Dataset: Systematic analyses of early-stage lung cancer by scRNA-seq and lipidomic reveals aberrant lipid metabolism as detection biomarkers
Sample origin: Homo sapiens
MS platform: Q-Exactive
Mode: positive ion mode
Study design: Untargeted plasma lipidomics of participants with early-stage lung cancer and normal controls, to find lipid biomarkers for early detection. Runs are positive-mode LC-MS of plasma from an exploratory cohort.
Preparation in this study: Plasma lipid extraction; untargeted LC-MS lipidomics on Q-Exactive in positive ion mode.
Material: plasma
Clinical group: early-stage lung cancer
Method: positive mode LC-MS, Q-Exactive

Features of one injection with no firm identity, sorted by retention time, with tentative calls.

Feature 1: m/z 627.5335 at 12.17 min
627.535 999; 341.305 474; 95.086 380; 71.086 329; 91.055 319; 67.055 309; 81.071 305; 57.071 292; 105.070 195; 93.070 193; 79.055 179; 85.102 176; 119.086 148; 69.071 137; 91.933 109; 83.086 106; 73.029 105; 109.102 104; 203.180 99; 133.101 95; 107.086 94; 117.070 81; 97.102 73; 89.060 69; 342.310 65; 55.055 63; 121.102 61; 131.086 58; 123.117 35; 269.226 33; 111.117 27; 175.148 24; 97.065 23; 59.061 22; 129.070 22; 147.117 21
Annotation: Ion formula probably C41H71O4+. Estimated probability 0.51.
Peak assignments: 55.055 = C4H7+; 57.071 = C4H9+; 67.055 = C5H7+; 69.071 = C5H9+; 71.086 = C5H11+; 73.029 = C3H5O2+; 79.055 = C6H7+; 81.071 = C6H9+; 83.086 = C6H11+; 85.102 = C6H13+; 91.055 = C7H7+; 93.070 = C7H9+; 95.086 = C7H11+; 97.065 = C6H9O+; 97.102 = C7H13+; 105.070 = C8H9+; 107.086 = C8H11+; 109.102 = C8H13+; 111.117 = C8H15+; 117.070 = C9H9+; 119.086 = C9H11+; 121.102 = C9H13+; 123.117 = C9H15+; 129.070 = C10H9+; 131.086 = C10H11+; 133.101 = C10H13+; 147.117 = C11H15+; 175.148 = C13H19+; 203.180 = C15H23+; 269.226 = C20H29+; 341.305 = C21H41O3+; 627.535 = precursor

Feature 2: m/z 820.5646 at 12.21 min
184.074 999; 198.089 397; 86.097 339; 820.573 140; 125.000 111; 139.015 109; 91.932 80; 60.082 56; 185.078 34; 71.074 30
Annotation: Fragments with one fitting formula: 86.097 C5H12N+, 60.082 C3H10N+. Formula: undetermined. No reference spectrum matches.

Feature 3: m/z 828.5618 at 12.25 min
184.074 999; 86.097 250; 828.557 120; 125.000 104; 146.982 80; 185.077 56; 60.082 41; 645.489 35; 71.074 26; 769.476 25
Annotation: Probably PC 40:9, C48H78NO8P, as [M+H]+. Estimated probability 0.87.
Peak assignments: 60.082 = C3H10N+; 86.097 = C5H12N+; 125.000 = C2H6O4P+; 184.074 = C5H15NO4P+; 828.557 = precursor

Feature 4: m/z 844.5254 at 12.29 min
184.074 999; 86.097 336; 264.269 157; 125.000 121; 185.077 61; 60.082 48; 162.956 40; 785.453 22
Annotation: Probably PC 38:6, C46H80NO8P, as [M+K]+. Another ion of the same compound would help confirm this. Estimated probability 0.81.
Peak assignments: 60.082 = C3H10N+; 86.097 = C5H12N+; 162.956 = C2H5KO4P+; 264.269 = C18H34N+

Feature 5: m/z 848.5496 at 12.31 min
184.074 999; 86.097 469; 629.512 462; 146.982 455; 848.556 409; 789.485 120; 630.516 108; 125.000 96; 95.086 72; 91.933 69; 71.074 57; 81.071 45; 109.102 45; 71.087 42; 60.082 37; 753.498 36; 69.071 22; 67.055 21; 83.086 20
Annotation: Neutral losses: C3H9N to 789.485. Fragments with one fitting formula: 95.086 C7H11+, 86.097 C5H12N+. Formula: undetermined. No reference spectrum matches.

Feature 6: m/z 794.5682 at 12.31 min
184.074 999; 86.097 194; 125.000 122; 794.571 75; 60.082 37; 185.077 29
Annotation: Ion formula probably C45H81NO8P+. Estimated probability 0.62.
Peak assignments: 86.097 = C5H12N+; 125.000 = C2H6O4P+; 184.074 = C5H15NO4P+; 794.571 = precursor

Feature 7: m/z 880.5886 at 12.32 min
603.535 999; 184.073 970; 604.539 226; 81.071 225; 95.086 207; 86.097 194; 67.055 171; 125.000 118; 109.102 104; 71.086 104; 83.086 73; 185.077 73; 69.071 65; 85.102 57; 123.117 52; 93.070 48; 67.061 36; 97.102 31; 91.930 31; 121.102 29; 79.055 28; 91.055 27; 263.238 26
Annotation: The ion is C45H87NO13P+. Class: Glycerophospholipids. This scan alone may not settle the call. Estimated probability 0.94.
Peak assignments: 67.055 = C5H7+; 69.071 = C5H9+; 71.086 = C5H11+; 81.071 = C6H9+; 83.086 = C6H11+; 85.102 = C6H13+; 93.070 = C7H9+; 95.086 = C7H11+; 109.102 = C8H13+; 123.117 = C9H15+; 125.000 = C2H6O4P+; 184.073 = C5H15NO4P+; 603.535 = C39H71O4+

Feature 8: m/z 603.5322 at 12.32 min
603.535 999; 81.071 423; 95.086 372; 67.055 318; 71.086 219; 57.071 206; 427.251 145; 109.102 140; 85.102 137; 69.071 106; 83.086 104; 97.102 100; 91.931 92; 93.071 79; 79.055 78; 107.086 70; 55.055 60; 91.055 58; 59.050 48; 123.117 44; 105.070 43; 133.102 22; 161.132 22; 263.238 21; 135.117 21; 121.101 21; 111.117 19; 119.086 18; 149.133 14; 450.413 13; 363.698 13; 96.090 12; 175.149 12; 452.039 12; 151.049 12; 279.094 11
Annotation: Ion formula probably C39H71O4+.
Peak assignments: 55.055 = C4H7+; 57.071 = C4H9+; 59.050 = C3H7O+; 67.055 = C5H7+; 69.071 = C5H9+; 71.086 = C5H11+; 79.055 = C6H7+; 81.071 = C6H9+; 83.086 = C6H11+; 85.102 = C6H13+; 91.055 = C7H7+; 93.071 = C7H9+; 95.086 = C7H11+; 97.102 = C7H13+; 105.070 = C8H9+; 107.086 = C8H11+; 109.102 = C8H13+; 111.117 = C8H15+; 119.086 = C9H11+; 121.101 = C9H13+; 123.117 = C9H15+; 133.102 = C10H13+; 135.117 = C10H15+; 161.132 = C12H17+; 263.238 = C18H31O+; 603.535 = precursor

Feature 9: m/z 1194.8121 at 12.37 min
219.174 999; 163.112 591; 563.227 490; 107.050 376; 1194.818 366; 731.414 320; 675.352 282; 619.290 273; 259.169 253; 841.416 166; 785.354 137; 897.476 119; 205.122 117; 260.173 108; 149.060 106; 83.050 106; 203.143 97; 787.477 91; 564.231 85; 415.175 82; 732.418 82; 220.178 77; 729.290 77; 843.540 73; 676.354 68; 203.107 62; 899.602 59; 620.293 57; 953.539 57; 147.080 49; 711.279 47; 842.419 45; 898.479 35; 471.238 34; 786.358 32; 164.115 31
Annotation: [M+NH4]+ of C73H108O12, probably Antioxidant 1010, CC(C)(C)c1cc(CCC(=O)OCC(COC(=O)CCc2cc(C(C)(C)C)c(O)c(C(C)(C)C)c2)(COC(=O)CCc2cc(C(C)(C)C)c(O)c(C(C)(C)C)c2)COC(=O)CCc2cc(C(C)(C)C)c(O)c(C(C)(C)C)c2)cc(C(C)(C)C)c1O. Estimated probability 0.83.
Peak assignments: 83.050 = C5H7O+; 107.050 = C7H7O+ hydroxybenzyl; 147.080 = C10H11O+; 149.060 = C9H9O2+; 163.112 = C11H15O+; 203.107 = C13H15O2+; 203.143 = C14H19O+; 205.122 = C13H17O2+; 219.174 = C15H23O+ from *Cc1cc(C(C)(C)C)c(O)c(C(C)(C)C)c1; 259.169 = C17H23O2+; 415.175 = C23H27O7+; 675.352 = C40H51O9+; 729.290 = C41H45O12+; 731.414 = C44H59O9+; 785.354 = C45H53O12+; 787.477 = C48H67O9+; 841.416 = C49H61O12+; 843.540 = C52H75O9+; 897.476 = C53H69O12+; 899.602 = C56H83O9+; 953.539 = C57H77O12+; 1194.818 = precursor
Structure candidates for C73H108O12 [M+NH4]+, most likely first: Antioxidant 1010, CC(C)(C)c1cc(CCC(=O)OCC(COC(=O)CCc2cc(C(C)(C)C)c(O)c(C(C)(C)C)c2)(COC(=O)CCc2cc(C(C)(C)C)c(O)c(C(C)(C)C)c2)COC(=O)CCc2cc(C(C)(C)C)c(O)c(C(C)(C)C)c2)cc(C(C)(C)C)c1O 83%; none of these 17%

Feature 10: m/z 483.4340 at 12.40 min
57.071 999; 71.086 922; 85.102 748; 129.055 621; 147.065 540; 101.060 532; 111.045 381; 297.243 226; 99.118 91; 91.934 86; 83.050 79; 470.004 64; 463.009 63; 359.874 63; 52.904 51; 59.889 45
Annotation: Fragments with one fitting formula: 99.118 C7H15+, 85.102 C6H13+, 83.050 C5H7O+, 71.086 C5H11+, 57.071 C4H9+. Formula candidates: C32H55N2O+ (score 0.10, explains 41%). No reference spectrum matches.

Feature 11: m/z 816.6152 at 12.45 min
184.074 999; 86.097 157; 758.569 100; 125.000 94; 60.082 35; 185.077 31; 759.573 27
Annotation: Ion formula probably C45H87NO9P+.
Peak assignments: 86.097 = C5H12N+; 125.000 = C2H6O4P+; 184.074 = C5H15NO4P+; 758.569 = C42H81NO8P+ (C3H6O lost)

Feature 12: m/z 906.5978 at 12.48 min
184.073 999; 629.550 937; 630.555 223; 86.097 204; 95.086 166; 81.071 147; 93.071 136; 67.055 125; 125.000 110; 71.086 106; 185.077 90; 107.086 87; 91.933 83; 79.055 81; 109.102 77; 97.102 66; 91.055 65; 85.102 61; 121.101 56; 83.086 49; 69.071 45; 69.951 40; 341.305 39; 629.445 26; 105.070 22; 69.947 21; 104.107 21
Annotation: Ion formula probably C47H89NO13P+. Estimated probability 0.58.
Peak assignments: 67.055 = C5H7+; 69.071 = C5H9+; 71.086 = C5H11+; 79.055 = C6H7+; 81.071 = C6H9+; 83.086 = C6H11+; 85.102 = C6H13+; 91.055 = C7H7+; 93.071 = C7H9+; 95.086 = C7H11+; 97.102 = C7H13+; 107.086 = C8H11+; 109.102 = C8H13+; 121.101 = C9H13+; 125.000 = C2H6O4P+; 184.073 = C5H15NO4P+

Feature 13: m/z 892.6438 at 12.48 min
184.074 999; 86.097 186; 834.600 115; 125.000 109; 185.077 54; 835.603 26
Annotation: Ion formula probably C51H91NO9P+.
Peak assignments: 86.097 = C5H12N+; 125.000 = C2H6O4P+; 184.074 = C5H15NO4P+; 834.600 = C48H85NO8P+ (C3H6O lost)

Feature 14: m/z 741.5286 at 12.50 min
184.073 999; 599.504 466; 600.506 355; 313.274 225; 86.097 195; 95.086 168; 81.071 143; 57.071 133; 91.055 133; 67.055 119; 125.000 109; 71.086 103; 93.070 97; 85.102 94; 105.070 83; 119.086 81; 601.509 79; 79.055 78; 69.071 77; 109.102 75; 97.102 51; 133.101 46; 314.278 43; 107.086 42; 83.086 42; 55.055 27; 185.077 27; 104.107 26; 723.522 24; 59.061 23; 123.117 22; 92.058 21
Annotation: The ion is C41H75NO8P+. The selected precursor is its M+1 isotope peak. Estimated probability 0.97.

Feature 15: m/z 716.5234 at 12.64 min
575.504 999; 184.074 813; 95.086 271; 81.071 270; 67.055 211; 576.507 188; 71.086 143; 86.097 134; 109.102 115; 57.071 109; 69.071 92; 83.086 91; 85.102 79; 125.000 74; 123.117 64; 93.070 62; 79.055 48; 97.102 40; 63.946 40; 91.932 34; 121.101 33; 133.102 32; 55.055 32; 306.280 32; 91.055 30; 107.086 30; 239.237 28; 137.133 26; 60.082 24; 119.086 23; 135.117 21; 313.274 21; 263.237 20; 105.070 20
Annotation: Ion formula probably C39H75NO8P+. This scan alone may not settle the call. Estimated probability 0.85.
Peak assignments: 57.071 = C4H9+; 67.055 = C5H7+; 69.071 = C5H9+; 71.086 = C5H11+; 79.055 = C6H7+; 81.071 = C6H9+; 83.086 = C6H11+; 85.102 = C6H13+; 86.097 = C5H12N+; 93.070 = C7H9+; 95.086 = C7H11+; 109.102 = C8H13+; 123.117 = C9H15+; 125.000 = C2H6O4P+; 184.074 = C5H15NO4P+; 575.504 = C37H67O4+

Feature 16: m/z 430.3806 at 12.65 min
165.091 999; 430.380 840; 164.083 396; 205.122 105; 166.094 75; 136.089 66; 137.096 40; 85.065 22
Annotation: Formula candidates: C27H48N3O+ (score 0.43, explains 86%). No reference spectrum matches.
